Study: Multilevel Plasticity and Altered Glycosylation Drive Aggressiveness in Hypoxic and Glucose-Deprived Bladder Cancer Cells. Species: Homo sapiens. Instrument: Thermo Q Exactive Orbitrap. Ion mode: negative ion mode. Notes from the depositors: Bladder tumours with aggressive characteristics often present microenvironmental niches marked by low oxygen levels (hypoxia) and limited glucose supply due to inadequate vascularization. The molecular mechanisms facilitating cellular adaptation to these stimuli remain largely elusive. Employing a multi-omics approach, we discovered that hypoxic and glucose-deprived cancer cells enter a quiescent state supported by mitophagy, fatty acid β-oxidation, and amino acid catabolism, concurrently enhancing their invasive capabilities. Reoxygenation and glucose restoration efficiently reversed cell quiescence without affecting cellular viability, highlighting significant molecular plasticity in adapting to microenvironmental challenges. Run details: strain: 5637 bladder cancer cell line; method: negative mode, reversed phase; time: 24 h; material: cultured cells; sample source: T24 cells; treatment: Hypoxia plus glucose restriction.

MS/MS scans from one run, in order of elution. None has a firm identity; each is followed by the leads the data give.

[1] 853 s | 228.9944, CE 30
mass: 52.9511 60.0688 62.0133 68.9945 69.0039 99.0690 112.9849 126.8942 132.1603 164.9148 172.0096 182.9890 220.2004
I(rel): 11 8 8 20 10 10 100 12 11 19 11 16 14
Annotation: Best ion formula, uncertain: C4H3F6O4-.

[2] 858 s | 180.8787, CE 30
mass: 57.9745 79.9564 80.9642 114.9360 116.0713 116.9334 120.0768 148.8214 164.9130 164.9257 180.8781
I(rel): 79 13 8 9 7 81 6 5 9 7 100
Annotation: Likely inorganic or metal-containing ion. (p = 0.80)

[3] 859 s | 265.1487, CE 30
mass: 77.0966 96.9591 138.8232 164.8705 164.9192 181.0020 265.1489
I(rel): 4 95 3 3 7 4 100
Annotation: Ion formula C12H25O4S-; adduct and structure open. A better scan would help confirm this.

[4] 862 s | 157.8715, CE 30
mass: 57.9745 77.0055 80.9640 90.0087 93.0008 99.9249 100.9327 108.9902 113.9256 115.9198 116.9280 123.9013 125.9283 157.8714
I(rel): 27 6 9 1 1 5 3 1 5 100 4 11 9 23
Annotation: Likely inorganic or metal-containing ion. (p = 0.80) The spectrum may be mixed.

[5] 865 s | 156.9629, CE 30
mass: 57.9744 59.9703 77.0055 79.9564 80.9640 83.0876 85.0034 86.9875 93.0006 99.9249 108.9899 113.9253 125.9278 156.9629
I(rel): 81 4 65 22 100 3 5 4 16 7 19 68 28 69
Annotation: Likely inorganic or metal-containing ion. (p = 0.80)

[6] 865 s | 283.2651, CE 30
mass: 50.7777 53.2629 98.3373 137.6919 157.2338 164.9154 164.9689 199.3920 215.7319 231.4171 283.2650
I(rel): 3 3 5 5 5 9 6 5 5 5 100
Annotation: Ion formula C18H35O2-; adduct and structure open. A better scan would help confirm this.

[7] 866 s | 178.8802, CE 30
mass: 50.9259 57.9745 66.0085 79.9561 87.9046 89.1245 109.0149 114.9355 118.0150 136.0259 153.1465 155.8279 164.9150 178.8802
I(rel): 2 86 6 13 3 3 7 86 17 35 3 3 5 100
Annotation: Likely inorganic or metal-containing ion. (p = 0.80)

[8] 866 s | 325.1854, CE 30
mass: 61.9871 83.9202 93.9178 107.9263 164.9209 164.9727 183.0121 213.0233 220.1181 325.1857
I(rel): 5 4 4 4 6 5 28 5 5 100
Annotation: Ranked ion formulas (unconfirmed): C18H29O3S- 0.10.
